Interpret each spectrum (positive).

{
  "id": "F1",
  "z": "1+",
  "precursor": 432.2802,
  "data": [[80.948, 8], [82.945, 4], [87.044, 8, "C4H7O2+"], [89.060, 100, "C4H9O2+ (piece *CCOCCO)"], [90.977, 4], [133.086, 67], [177.112, 19, "C8H17O4+ (piece *CCOCCOCCOCCO)"], [415.254, 13, "C18H39O10+ (NH3 lost)"]]
}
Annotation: [M+NH4]+ of C18H38O10, probably Nonaethylene glycol, OCCOCCOCCOCCOCCOCCOCCOCCOCCO. Class: Organooxygen compounds. Eluted at 353 s.
Structure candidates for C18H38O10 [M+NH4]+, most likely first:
Nonaethylene glycol, OCCOCCOCCOCCOCCOCCOCCOCCOCCO: 87%
not listed: 13%

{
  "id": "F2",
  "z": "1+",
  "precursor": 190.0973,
  "data": [[66.034, 11, "C4H4N+ (C6H8N2O lost)"], [73.029, 10], [84.044, 18, "C4H6NO+ (C6H6N2 lost)"], [107.060, 34, "C6H7N2+ (C4H5NO lost)"], [108.055, 2, "C5H6N3+ (C5H6O lost)"], [118.086, 5], [121.965, 2], [125.071, 35, "C6H9N2O+ (C4H3N lost)"], [148.087, 13, "C8H10N3+ (C2H2O lost)"], [149.070, 2, "C8H9N2O+ (C2H3N lost)"], [150.055, 2], [172.086, 4], [173.082, 2], [190.096, 100, "C10H12N3O+ precursor"]]
}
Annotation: Ion C10H12N3O+, likely [M+H]+ of C10H11N3O; structure open. Eluted at 339 s.
Structure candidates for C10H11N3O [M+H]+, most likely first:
Cc1cc(C)n2c(=O)cc(C)nc2n1 (in silico): 11%
not listed: 89%

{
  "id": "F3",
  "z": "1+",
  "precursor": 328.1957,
  "data": [[73.029, 51, "C3H5O2+"], [80.948, 5], [82.945, 4], [87.044, 4, "C4H7O2+"], [89.060, 100, "C4H9O2+"], [90.063, 4], [133.086, 54], [177.112, 15, "C8H17O4+ (C5H13NO4 lost)"], [205.107, 4], [239.148, 4, "C10H23O6+ (C3H7NO2 lost)"], [283.175, 33, "C12H27O7+ (CH3NO lost)"], [311.170, 6, "C13H27O8+ (NH3 lost)"]]
}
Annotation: [M+NH4]+ of C13H26O8; a weak lead is O=COCCOCCOCCOCCOCCOCCO or something close to it. Class: Carboxylic acids and derivatives. Eluted at 331 s.
Structure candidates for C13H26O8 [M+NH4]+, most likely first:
O=COCCOCCOCCOCCOCCOCCO: 44%
not listed: 56%

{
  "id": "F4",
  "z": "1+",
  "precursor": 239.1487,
  "data": [[73.029, 20, "C3H5O2+ (C7H18O4 lost)"], [87.044, 4, "C4H7O2+ (C6H16O4 lost)"], [89.060, 100, "C4H9O2+ (piece *CCOCCO)"], [90.977, 5], [133.086, 40], [177.112, 4], [195.123, 13, "C8H19O5+ (C2H4O lost)"], [239.149, 5, "C10H23O6+ precursor"]]
}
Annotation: [M+H]+ of C10H22O6, probably pentaethylene glycol, OCCOCCOCCOCCOCCO. Class: Organooxygen compounds. Eluted at 354 s.
Structure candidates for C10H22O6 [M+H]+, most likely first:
pentaethylene glycol, OCCOCCOCCOCCOCCO: 88%
not listed: 12%

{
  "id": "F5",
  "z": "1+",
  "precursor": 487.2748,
  "data": [[73.029, 100, "C3H5O2+"], [80.948, 18], [89.060, 75, "C4H9O2+"], [133.086, 39], [177.112, 7, "C8H17O4+"], [205.108, 4]]
}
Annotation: Ion formula probably C21H43O12+. Eluted at 323 s.
Structure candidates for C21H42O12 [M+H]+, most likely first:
O=COCCOCCOCCOCCOCCOCCOCCOCCOCCOCCO (in silico): 14%
not listed: 86%

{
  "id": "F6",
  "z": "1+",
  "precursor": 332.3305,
  "data": [[58.066, 17, "C3H8N+"], [80.948, 15], [82.945, 2], [91.054, 50, "C7H7+"], [105.034, 6], [149.060, 69], [150.063, 6], [240.269, 26, "C16H34N+ (C7H8 lost)"], [332.331, 100, "C23H42N+ precursor"]]
}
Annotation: The ion is C23H42N+. Eluted at 319 s.

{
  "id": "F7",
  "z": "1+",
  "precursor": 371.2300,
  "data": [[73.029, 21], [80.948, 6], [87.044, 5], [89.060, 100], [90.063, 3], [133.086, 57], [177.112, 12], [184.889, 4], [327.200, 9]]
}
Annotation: Low-mass fragments fit 89.060 C4H9O2+, 87.044 C4H7O2+, 73.029 C3H5O2+. Eluted at 351 s.

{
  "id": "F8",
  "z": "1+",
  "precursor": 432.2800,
  "data": [[80.948, 12], [82.945, 5], [87.044, 6, "C4H7O2+"], [89.060, 100, "C4H9O2+ (piece *CCOCCO)"], [133.086, 62], [177.112, 13, "C8H17O4+ (piece *CCOCCOCCOCCO)"], [415.253, 10, "C18H39O10+ (NH3 lost)"]]
}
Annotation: [M+NH4]+ of C18H38O10, probably Nonaethylene glycol, OCCOCCOCCOCCOCCOCCOCCOCCOCCO. Class: Organooxygen compounds. Eluted at 320 s.
Structure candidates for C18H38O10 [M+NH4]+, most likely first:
Nonaethylene glycol, OCCOCCOCCOCCOCCOCCOCCOCCOCCO: 87%
not listed: 13%

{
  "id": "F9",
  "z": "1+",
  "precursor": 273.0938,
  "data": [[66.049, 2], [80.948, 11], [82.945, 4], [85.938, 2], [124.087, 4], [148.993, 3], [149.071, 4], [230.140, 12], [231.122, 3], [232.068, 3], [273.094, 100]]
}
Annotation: Ion formula probably C10H18NaO7+. This ion alone may not settle the call. Eluted at 323 s.

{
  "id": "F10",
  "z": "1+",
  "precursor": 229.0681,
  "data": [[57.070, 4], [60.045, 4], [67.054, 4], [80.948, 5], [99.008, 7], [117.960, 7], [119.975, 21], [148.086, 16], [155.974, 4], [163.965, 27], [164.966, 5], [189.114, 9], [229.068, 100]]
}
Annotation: Low-mass fragments fit 148.086 C8H10N3+, 67.054 C5H7+, 60.045 C2H6NO+. Eluted at 319 s.

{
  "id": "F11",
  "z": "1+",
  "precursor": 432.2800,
  "data": [[87.044, 6, "C4H7O2+"], [89.060, 100, "C4H9O2+ (piece *CCOCCO)"], [133.086, 58], [177.112, 14, "C8H17O4+ (piece *CCOCCOCCOCCO)"], [415.253, 10, "C18H39O10+ (NH3 lost)"]]
}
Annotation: [M+NH4]+ of C18H38O10, probably Nonaethylene glycol, OCCOCCOCCOCCOCCOCCOCCOCCOCCO. Class: Organooxygen compounds. Eluted at 343 s.
Structure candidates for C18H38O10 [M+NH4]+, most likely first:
Nonaethylene glycol, OCCOCCOCCOCCOCCOCCOCCOCCOCCO: 88%
not listed: 12%

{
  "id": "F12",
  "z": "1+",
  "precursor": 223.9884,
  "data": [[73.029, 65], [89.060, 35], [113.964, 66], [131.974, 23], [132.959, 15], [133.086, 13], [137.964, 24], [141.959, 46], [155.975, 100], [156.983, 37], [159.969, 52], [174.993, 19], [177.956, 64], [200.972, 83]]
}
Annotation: Likely inorganic or metal-containing ion. Eluted at 347 s.

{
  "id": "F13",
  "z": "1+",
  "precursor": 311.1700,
  "data": [[73.029, 89, "C3H5O2+"], [80.948, 9], [82.945, 6], [89.060, 100, "C4H9O2+"], [133.086, 51], [177.112, 8, "C8H17O4+ (C5H10O4 lost)"], [184.889, 13], [239.149, 14, "C10H23O6+ (C3H4O2 lost)"], [283.174, 8]]
}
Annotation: [M+H]+ of C13H26O8; a weak lead is O=COCCOCCOCCOCCOCCOCCO or something close to it. Eluted at 351 s.
Structure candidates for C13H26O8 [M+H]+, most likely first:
O=COCCOCCOCCOCCOCCOCCO: 37%
O=C(O)CCOCCOCCOCCOCCOCCO: 4%
not listed: 59%

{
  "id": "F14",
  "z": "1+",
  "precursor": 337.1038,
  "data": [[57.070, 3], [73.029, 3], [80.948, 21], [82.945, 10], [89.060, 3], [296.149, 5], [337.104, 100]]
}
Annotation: Low-mass fragments fit 89.060 C4H9O2+, 73.029 C3H5O2+. Eluted at 325 s.

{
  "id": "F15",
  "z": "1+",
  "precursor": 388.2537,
  "data": [[80.948, 10], [82.945, 7], [87.044, 5, "C4H7O2+"], [89.060, 100, "C4H9O2+ (piece *CCOCCO)"], [133.086, 56], [177.112, 17, "C8H17O4+ (piece *CCOCCOCCOCCO)"], [371.229, 19]]
}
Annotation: [M+NH4]+ of C16H34O9, probably Octaethylene glycol, OCCOCCOCCOCCOCCOCCOCCOCCO. Class: Organooxygen compounds. Eluted at 323 s.
Structure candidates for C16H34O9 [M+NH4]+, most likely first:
Octaethylene glycol, OCCOCCOCCOCCOCCOCCOCCOCCO: 90%
not listed: 10%

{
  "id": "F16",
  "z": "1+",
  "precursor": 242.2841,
  "data": [[57.070, 28, "C4H9+ (C12H27N lost)"], [65.068, 2], [71.086, 29, "C5H11+ (C11H25N lost)"], [72.089, 2], [73.029, 4], [77.107, 2], [82.945, 3], [85.101, 13, "C6H13+ (C10H23N lost)"], [89.060, 4], [131.974, 3], [184.889, 50], [242.284, 100, "C16H36N+ precursor"]]
}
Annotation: The ion is C16H36N+. Class: Organonitrogen compounds. This scan alone may not settle the call. Eluted at 328 s.

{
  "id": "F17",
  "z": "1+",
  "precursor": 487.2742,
  "data": [[73.029, 100, "C3H5O2+"], [80.948, 8], [87.044, 8, "C4H7O2+"], [89.060, 87, "C4H9O2+"], [133.086, 41], [177.112, 7, "C8H17O4+"], [205.106, 3]]
}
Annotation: Ion formula probably C21H43O12+. Eluted at 354 s.
Structure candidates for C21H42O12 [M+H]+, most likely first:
O=COCCOCCOCCOCCOCCOCCOCCOCCOCCOCCO (in silico): 14%
not listed: 86%

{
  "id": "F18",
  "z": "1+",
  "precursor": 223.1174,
  "data": [[73.029, 100, "C3H5O2+ (C6H14O4 lost)"], [89.060, 54, "C4H9O2+ (piece *CCOCCO)"], [107.070, 4], [113.964, 11], [133.086, 20], [137.964, 4], [141.958, 7], [155.975, 21], [156.983, 6], [159.969, 7], [164.082, 7], [177.957, 11], [195.123, 11, "C8H19O5+ (CO lost)"], [200.972, 15]]
}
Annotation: [M+H]+ of C9H18O6, probably 2-[2-[2-(2-hydroxyethoxy)ethoxy]ethoxy]ethyl formate, O=COCCOCCOCCOCCO. Eluted at 339 s.
Structure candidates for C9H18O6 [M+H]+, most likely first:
2-[2-[2-(2-hydroxyethoxy)ethoxy]ethoxy]ethyl formate, O=COCCOCCOCCOCCO: 77%
not listed: 23%

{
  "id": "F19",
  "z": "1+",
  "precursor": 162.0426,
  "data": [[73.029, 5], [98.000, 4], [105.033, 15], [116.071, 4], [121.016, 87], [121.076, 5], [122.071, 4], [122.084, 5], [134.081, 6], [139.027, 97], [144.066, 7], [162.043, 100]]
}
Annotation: Reads as calcium adduct ion (CaC2H10N4O2+). Eluted at 335 s.

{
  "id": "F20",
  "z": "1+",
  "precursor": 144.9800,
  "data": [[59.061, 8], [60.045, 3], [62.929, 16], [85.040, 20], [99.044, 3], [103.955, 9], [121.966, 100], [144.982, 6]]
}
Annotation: No confident match or formula. Eluted at 329 s.

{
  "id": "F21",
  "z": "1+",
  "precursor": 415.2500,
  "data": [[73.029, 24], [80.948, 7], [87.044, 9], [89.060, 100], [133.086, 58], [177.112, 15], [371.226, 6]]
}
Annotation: Ranked ion formulas (unconfirmed): C22H39O5S+ (87% of fragment height). If right, neutral C22H38O5S, [M+H]+. Assuming C22H39O5S+: peaks explained: 371.226 C20H35O4S+, 87.044 C4H7O2+, 73.029 C3H5O2+. Eluted at 329 s.

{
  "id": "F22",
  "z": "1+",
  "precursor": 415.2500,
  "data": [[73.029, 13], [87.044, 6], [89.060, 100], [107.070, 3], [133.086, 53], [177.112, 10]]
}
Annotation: Ranked ion formulas (unconfirmed): C22H39O5S+ (89% of fragment height). If right, neutral C22H38O5S, [M+H]+. Assuming C22H39O5S+: peaks explained: 87.044 C4H7O2+, 73.029 C3H5O2+. Eluted at 360 s.

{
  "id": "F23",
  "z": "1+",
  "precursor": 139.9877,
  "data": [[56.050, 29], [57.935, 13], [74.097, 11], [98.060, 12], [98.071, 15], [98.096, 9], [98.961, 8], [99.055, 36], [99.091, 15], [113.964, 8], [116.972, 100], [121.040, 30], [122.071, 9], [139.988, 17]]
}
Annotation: Reads as nickel adduct ion (NiC4H6N2+). Eluted at 342 s.

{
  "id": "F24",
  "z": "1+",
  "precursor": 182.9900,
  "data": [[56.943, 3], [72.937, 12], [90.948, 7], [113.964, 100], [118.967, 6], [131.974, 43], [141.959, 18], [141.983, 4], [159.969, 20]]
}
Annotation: Likely inorganic or metal-containing ion. Eluted at 327 s.

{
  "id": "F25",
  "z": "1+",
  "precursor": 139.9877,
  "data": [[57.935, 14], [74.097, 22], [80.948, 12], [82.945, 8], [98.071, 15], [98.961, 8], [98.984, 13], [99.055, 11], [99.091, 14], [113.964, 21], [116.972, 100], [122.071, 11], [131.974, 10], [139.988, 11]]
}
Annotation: Likely inorganic or metal-containing ion. This scan alone may not settle the call. Eluted at 320 s.

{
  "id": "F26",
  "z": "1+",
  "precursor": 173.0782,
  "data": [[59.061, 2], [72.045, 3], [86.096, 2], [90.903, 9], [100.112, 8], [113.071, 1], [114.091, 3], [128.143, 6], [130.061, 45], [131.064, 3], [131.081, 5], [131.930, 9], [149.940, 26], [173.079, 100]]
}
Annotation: Low-mass fragments fit 131.081 C5H11N2O2+. Eluted at 344 s.

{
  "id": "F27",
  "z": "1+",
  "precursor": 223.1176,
  "data": [[73.029, 100, "C3H5O2+ (C6H14O4 lost)"], [89.060, 56, "C4H9O2+ (piece *CCOCCO)"], [113.964, 31], [131.974, 10], [133.086, 19], [137.964, 5], [141.959, 24], [155.975, 30], [156.983, 10], [159.969, 25], [174.993, 6], [177.956, 18], [195.122, 9, "C8H19O5+ (CO lost)"], [200.972, 26]]
}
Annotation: [M+H]+ of C9H18O6, probably 2-[2-[2-(2-hydroxyethoxy)ethoxy]ethoxy]ethyl formate, O=COCCOCCOCCOCCO. Class: Carboxylic acids and derivatives. Eluted at 318 s.
Structure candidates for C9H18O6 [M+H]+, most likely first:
2-[2-[2-(2-hydroxyethoxy)ethoxy]ethoxy]ethyl formate, O=COCCOCCOCCOCCO: 77%
not listed: 23%

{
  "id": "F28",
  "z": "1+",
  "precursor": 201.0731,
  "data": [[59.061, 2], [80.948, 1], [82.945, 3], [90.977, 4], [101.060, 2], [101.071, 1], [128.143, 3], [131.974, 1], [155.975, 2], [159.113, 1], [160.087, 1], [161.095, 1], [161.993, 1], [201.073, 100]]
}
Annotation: Likely inorganic or metal-containing ion. This scan alone may not settle the call. Eluted at 348 s.

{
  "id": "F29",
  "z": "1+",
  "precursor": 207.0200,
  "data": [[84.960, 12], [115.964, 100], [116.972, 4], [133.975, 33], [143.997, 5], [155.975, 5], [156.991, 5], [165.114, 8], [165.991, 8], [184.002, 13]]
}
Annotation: Likely inorganic or metal-containing ion. This scan alone may not settle the call. Eluted at 360 s.

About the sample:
Mass spectrometer: Q Exactive
Study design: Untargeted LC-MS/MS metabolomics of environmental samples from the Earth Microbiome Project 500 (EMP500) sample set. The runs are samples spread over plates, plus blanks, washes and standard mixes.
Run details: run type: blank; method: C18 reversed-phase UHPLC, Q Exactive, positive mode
Project: EMP 500 Metabolomics
Keywords: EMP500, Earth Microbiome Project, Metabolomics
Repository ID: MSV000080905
